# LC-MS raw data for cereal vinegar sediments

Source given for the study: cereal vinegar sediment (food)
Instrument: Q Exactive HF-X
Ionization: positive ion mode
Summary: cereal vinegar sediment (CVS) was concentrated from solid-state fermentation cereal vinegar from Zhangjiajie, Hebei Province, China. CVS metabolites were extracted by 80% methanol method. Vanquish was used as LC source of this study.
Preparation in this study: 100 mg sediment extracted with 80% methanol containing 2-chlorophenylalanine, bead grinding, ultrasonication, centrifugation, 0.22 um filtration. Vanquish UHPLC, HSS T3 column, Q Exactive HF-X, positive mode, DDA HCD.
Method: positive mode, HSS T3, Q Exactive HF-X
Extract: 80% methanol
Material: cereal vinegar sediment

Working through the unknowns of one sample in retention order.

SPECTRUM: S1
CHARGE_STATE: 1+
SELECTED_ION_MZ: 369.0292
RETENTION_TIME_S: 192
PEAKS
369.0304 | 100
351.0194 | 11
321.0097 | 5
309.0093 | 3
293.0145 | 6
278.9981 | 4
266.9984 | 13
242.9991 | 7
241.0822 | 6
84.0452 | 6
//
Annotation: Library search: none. Ranked ion formulas (unconfirmed): C11H18BrN2O7+ (score 0.34, explains 85%). Precursor loses H2O to 351.0194, C2H4O2 to 309.0093. Low-mass fragments fit 84.0452 C4H6NO+.

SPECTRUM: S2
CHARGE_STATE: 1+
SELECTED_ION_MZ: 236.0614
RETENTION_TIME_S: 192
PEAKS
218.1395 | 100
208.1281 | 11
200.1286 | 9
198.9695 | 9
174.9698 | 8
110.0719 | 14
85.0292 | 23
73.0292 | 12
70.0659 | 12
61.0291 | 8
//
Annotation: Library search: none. Formula: undetermined. Low-mass fragments fit 110.0719 C5H8N3+, 85.0292 C4H5O2+, 73.0292 C3H5O2+, 70.0659 C4H8N+, 61.0291 C2H5O2+.

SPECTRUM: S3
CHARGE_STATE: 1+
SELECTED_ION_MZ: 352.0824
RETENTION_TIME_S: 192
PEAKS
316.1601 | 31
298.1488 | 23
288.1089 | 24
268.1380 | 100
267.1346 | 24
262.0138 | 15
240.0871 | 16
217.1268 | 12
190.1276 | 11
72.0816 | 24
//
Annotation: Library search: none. Formula: undetermined. Low-mass fragments fit 72.0816 C4H10N+.

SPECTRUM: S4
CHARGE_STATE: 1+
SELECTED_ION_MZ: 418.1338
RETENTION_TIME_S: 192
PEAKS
418.1308 | 45
400.1744 | 67
307.0707 | 88 [C14H13NO7+•]
256.0835 | 50 [C11H14NO6+]
238.0719 | 100 [C11H12NO5+]
142.0504 | 35 [C6H8NO3+]
130.0504 | 39 [C5H8NO3+]
129.1030 | 43
97.0291 | 85 [C5H5O2+]
84.0453 | 37 [C4H6NO+]
//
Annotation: Tentative composition C17H24NO11+. This ion alone may not settle the call. (p = 0.89)

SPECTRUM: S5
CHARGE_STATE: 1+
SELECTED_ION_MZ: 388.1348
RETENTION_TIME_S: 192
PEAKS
370.1975 | 13
370.1544 | 12
334.1764 | 13
259.0399 | 13
256.0936 | 100 [C10H14N3O5+]
226.1556 | 21 [C11H20N3O2+]
145.0501 | 12 [C6H9O4+]
112.0512 | 27 [C4H6N3O+]
97.0291 | 16 [C5H5O2+]
85.0291 | 13 [C4H5O2+]
//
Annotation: C15H22N3O9+; most likely C15H21N3O9 as [M+H]+. No structure assigned. (p = 0.82)

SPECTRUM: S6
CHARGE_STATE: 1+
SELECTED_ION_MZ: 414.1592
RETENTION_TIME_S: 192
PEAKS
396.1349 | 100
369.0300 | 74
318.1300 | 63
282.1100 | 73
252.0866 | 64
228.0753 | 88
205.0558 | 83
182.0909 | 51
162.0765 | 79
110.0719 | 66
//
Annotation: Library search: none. Formula: undetermined. Low-mass fragments fit 110.0719 C5H8N3+.

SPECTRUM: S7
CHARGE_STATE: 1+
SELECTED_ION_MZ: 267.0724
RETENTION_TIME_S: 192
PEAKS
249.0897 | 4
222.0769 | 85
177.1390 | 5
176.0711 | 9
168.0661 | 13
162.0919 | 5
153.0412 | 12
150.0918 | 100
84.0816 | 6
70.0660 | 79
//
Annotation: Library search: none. Formula: undetermined. Low-mass fragments fit 168.0661 C8H10NO3+, 70.0660 C4H8N+.

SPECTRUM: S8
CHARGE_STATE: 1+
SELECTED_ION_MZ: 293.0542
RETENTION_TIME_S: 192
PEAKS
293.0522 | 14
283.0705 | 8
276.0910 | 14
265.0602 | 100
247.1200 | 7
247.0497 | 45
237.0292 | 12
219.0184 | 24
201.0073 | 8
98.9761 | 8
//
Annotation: Likely metal adduct ion. (p = 0.54)

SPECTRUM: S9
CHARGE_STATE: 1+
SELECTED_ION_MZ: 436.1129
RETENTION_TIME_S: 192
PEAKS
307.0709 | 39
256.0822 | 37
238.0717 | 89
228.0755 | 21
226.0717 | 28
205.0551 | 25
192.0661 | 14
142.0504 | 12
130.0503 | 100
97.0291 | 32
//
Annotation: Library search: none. Formula: undetermined. Precursor loses C5H7NO3 to 307.0709. Low-mass fragments fit 142.0504 C6H8NO3+, 130.0503 C5H8NO3+, 97.0291 C5H5O2+.

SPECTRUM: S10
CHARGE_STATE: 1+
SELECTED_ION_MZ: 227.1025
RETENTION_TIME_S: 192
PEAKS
227.1041 | 83 [precursor]
184.0497 | 37 [C7H8N2O4+•]
161.0288 | 57
140.0235 | 39
116.0711 | 100 [C5H10NO2+]
88.0400 | 86 [C3H6NO2+]
85.0292 | 39 [C4H5O2+]
84.0451 | 82 [C4H6NO+]
73.0292 | 71 [C3H5O2+]
70.0659 | 40 [C4H8N+]
//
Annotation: C10H15N2O4+; most likely C10H14N2O4 as [M+H]+. No structure assigned. (p = 0.79)

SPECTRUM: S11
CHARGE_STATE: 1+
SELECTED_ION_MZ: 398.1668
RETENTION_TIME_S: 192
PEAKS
398.1633 | 39
352.1522 | 11
285.1202 | 7 [C11H17N4O5+]
267.1096 | 20 [C11H15N4O4+]
266.0888 | 11 [C10H12N5O4+]
249.0987 | 11
156.0773 | 100 [C6H10N3O2+]
114.0556 | 7 [C5H8NO2+]
110.0719 | 43 [C5H8N3+]
102.0557 | 16 [C4H8NO2+]
//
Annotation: Tentative composition C16H24N5O7+. (p = 0.52)

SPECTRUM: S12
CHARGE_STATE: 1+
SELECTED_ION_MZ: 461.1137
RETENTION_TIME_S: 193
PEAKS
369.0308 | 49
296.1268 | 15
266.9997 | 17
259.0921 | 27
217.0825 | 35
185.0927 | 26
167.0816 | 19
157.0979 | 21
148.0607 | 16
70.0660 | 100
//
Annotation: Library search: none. Formula: undetermined. Low-mass fragments fit 157.0979 C7H13N2O2+, 70.0660 C4H8N+.

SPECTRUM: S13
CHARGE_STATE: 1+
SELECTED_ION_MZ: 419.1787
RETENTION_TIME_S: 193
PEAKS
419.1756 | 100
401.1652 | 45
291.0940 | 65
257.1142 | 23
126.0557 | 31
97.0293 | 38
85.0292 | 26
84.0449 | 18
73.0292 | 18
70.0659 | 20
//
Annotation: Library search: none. Formula: undetermined. Low-mass fragments fit 126.0557 C6H8NO2+, 97.0293 C5H5O2+, 85.0292 C4H5O2+, 84.0449 C4H6NO+, 73.0292 C3H5O2+, 70.0659 C4H8N+.

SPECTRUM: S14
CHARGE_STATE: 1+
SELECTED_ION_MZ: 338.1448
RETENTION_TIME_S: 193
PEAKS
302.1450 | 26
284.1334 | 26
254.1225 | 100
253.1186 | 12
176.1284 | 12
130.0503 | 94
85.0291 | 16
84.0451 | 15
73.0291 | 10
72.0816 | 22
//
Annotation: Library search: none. Ranked ion formulas (unconfirmed): C14H28NO4S2+ (score 0.08, explains 72%). Low-mass fragments fit 130.0503 C5H8NO3+, 85.0291 C4H5O2+, 84.0451 C4H6NO+, 73.0291 C3H5O2+, 72.0816 C4H10N+.

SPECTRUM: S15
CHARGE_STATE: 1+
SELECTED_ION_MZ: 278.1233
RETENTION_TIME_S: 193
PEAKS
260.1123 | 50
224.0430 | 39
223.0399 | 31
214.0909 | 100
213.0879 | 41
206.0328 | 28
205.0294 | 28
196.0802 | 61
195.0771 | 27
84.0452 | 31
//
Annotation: Tentative composition C11H20NO7+.

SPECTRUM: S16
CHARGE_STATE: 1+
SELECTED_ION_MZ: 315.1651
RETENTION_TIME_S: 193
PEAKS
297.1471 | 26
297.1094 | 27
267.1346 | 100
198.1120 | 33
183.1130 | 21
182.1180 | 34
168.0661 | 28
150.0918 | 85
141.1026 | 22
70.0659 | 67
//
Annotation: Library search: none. Ranked ion formulas (unconfirmed): C13H23N4O5+ (score 0.51, explains 80%). If right, neutral C13H22N4O5, [M+H]+. If C13H23N4O5+: peaks explained: 183.1130 C9H15N2O2+, 182.1180 C10H16NO2+, 168.0661 C8H10NO3+, 150.0918 C9H12NO+, 141.1026 C7H13N2O+, 70.0659 C4H8N+.

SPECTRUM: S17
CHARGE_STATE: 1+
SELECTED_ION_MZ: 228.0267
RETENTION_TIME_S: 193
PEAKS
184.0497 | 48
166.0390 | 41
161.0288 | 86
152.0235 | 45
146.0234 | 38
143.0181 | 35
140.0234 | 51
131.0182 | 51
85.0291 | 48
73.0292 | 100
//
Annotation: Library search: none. Formula: undetermined. Low-mass fragments fit 85.0291 C4H5O2+, 73.0292 C3H5O2+.

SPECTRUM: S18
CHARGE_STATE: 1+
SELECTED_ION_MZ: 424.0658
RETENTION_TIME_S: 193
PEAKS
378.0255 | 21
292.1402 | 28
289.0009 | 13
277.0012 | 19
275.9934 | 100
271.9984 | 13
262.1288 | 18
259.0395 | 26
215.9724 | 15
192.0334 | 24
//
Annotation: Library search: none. Formula: undetermined. Precursor loses C2H6O to 378.0255.

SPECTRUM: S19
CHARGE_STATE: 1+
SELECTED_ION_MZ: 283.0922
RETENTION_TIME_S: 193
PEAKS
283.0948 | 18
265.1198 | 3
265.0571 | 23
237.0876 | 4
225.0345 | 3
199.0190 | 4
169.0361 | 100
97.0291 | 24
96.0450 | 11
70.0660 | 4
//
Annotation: Tentative composition C12H15N2O6+. This scan alone may not settle the call.

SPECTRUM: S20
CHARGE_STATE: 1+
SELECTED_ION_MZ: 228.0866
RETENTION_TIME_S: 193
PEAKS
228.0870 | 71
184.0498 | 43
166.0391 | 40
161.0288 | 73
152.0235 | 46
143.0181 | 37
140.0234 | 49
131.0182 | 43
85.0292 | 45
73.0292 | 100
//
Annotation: C10H14NO5+; most likely C10H13NO5 as [M+H]+. No structure assigned. Some main peaks are unassigned, so the spectrum may be mixed.

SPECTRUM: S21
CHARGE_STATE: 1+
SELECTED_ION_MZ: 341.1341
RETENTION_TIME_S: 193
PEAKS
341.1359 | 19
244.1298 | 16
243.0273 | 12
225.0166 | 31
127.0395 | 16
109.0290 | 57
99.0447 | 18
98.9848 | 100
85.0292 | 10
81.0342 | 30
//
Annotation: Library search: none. Formula: undetermined. Low-mass fragments fit 127.0395 C6H7O3+, 109.0290 C6H5O2+, 99.0447 C5H7O2+, 85.0292 C4H5O2+, 81.0342 C5H5O+.

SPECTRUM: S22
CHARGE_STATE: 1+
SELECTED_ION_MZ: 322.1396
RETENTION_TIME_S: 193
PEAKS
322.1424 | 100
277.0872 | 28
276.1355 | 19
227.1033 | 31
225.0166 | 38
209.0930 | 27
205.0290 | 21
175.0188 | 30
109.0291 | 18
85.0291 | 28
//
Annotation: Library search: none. Formula: undetermined. Precursor loses CH2O2 to 276.1355. Low-mass fragments fit 109.0291 C6H5O2+, 85.0291 C4H5O2+.

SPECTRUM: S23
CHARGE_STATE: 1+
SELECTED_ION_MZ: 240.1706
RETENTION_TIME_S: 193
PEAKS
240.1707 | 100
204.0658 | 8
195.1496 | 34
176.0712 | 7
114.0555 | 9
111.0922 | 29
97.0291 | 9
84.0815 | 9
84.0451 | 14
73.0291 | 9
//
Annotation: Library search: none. Ranked ion formulas (unconfirmed): C12H22N3O2+ (score 0.45, explains 59%). Precursor loses CH3NO to 195.1496. Low-mass fragments fit 114.0555 C5H8NO2+, 111.0922 C6H11N2+, 97.0291 C5H5O2+, 84.0815 C5H10N+, 84.0451 C4H6NO+, 73.0291 C3H5O2+.

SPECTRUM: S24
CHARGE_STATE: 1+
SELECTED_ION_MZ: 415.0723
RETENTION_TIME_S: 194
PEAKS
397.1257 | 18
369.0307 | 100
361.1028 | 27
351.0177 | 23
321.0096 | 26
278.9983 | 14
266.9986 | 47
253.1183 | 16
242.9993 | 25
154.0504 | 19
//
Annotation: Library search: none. Formula: undetermined. Low-mass fragments fit 154.0504 C7H8NO3+.

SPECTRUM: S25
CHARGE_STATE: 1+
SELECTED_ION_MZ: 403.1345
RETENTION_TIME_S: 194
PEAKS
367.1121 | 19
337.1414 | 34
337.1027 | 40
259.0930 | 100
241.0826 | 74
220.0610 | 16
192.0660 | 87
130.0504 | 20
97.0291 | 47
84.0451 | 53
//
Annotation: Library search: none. Ranked ion formulas (unconfirmed): C16H23N2O10+ (score 0.85, explains 93%). If right, neutral C16H22N2O10, [M+H]+. If C16H23N2O10+: assigned ions: 259.0930 C10H15N2O6+, 241.0826 C10H13N2O5+, 220.0610 C11H10NO4+, 192.0660 C10H10NO3+, 130.0504 C5H8NO3+, 97.0291 C5H5O2+, 84.0451 C4H6NO+. Precursor loses C6H10O5 to 241.0826.

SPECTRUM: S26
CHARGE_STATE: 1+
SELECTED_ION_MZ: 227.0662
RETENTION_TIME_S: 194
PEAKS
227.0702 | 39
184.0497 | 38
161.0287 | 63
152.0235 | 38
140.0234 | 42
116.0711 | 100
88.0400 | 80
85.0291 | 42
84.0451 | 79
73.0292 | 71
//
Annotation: Tentative composition C9H11N2O5+.

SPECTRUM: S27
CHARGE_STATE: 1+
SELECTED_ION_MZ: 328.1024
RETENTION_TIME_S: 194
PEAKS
328.1026 | 100 [precursor]
310.1314 | 93
310.0931 | 42 [C14H16NO7+]
292.1208 | 19
196.0971 | 32 [C10H14NO3+]
196.0722 | 44
128.0708 | 20 [C6H10NO2+]
97.0292 | 31 [C5H5O2+]
81.0343 | 26 [C5H5O+]
70.0659 | 72 [C4H8N+]
//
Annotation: Tentative composition C14H18NO8+. (p = 0.81)

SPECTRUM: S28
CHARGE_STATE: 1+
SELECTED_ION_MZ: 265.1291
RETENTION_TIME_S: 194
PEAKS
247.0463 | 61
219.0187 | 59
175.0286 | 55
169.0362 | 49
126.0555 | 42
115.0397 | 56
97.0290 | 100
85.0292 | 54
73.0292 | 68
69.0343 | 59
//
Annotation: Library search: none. Formula: undetermined. Low-mass fragments fit 126.0555 C6H8NO2+, 115.0397 C5H7O3+, 85.0292 C4H5O2+, 73.0292 C3H5O2+, 69.0343 C4H5O+.

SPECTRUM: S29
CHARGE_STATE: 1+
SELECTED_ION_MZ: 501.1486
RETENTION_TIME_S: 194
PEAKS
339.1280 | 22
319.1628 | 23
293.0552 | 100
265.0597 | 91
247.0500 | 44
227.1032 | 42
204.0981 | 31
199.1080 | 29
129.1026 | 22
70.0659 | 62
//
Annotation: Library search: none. Formula: undetermined. Low-mass fragments fit 129.1026 C6H13N2O+, 70.0659 C4H8N+.

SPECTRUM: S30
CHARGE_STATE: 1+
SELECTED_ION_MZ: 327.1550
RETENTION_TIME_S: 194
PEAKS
327.1560 | 100 [precursor]
310.1309 | 8 [C15H20NO6+]
309.1467 | 7 [C15H21N2O5+]
309.1096 | 9
237.1239 | 10 [C12H17N2O3+]
155.0109 | 11
136.0762 | 9 [C8H10NO+]
98.9848 | 13
97.0292 | 15 [C5H5O2+]
70.0660 | 7 [C4H8N+]
//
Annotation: Tentative composition C15H23N2O6+. (p = 0.52)
